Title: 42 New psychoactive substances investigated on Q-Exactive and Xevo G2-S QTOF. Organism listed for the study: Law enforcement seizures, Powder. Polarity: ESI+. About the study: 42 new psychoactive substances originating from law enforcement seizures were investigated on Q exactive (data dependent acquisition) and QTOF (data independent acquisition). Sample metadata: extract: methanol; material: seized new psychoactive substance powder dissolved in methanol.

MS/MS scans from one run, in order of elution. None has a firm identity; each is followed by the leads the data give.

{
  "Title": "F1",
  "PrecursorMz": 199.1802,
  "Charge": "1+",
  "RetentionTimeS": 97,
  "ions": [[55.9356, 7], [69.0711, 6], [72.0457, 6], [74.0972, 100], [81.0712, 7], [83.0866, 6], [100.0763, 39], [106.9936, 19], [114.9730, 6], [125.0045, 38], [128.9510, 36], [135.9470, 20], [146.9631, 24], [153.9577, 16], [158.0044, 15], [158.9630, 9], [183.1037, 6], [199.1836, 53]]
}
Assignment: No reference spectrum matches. No formula scored well. By mass alone: 83.0866 C6H11+, 81.0712 C6H9+, 74.0972 C4H12N+, 72.0457 C3H6NO+, 69.0711 C5H9+.

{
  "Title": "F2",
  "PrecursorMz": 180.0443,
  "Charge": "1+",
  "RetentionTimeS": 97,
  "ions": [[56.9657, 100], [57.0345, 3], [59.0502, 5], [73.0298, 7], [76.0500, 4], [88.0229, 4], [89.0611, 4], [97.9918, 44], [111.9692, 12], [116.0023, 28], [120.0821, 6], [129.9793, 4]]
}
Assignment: Probably not a sample metabolite as such: calcium adduct ion, CaC6H10N3O+. Confidence 0.90.

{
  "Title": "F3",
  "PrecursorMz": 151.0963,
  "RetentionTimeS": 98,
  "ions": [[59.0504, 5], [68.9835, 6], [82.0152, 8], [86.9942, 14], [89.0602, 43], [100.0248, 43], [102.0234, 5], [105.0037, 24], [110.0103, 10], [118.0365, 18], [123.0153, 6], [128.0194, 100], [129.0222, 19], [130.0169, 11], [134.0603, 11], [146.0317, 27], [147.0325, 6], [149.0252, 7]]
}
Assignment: Composition C6H15O4+; not identified further. Some main peaks are unassigned, so the spectrum may be mixed.

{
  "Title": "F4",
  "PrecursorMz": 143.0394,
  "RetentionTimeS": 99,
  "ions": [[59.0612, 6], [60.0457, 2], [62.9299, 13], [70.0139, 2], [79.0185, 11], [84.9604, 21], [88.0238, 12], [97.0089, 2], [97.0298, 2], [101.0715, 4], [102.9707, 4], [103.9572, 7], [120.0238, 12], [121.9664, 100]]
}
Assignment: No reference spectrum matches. No formula scored well.

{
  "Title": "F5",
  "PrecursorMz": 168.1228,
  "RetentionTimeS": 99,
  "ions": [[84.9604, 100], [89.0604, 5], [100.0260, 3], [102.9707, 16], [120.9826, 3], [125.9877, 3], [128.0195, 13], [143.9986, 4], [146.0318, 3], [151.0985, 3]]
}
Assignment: Composition C6H18NO4+; not identified further. Some main peaks are unassigned, so the spectrum may be mixed.

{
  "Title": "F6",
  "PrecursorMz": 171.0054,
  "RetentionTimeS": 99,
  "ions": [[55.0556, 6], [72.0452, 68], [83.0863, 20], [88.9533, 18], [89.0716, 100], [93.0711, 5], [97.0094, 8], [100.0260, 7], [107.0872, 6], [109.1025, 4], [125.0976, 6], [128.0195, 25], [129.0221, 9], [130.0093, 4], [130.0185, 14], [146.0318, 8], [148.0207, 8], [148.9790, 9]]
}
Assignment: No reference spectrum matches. No formula scored well.

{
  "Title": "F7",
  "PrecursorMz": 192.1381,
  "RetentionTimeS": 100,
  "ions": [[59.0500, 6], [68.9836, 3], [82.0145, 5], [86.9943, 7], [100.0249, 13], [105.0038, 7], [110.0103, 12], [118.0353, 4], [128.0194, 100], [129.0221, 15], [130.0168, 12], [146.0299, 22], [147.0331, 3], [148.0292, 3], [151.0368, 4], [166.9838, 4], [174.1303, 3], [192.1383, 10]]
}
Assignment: Best ion formula, uncertain: C12H18NO+. The call may need more than this one scan. Some main peaks are unassigned, so the spectrum may be mixed.

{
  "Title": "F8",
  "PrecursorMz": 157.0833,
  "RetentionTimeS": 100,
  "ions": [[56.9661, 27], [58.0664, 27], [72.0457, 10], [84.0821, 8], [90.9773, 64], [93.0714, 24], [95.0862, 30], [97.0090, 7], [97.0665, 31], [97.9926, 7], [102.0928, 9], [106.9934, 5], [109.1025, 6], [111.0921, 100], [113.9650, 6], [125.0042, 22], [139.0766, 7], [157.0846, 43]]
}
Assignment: Best ion formula, uncertain: C6H14NaO3+. The call may need more than this one scan. Some main peaks are unassigned, so the spectrum may be mixed.
